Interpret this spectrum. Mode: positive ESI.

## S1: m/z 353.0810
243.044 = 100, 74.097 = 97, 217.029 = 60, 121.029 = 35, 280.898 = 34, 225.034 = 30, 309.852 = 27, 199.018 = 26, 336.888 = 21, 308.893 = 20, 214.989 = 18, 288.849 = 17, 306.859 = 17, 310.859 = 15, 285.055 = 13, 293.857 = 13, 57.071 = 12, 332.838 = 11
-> Low-mass fragments fit 74.097 C4H12N+. Formula: undetermined. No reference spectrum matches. Elutes at 1.5 min.

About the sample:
Source given for the study: environmental samples
MS platform: Q Exactive HF
Preparation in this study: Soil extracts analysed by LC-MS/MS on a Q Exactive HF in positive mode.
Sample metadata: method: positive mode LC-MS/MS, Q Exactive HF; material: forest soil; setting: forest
Project: Tuebingen Forest Soil Meta-Metabolome
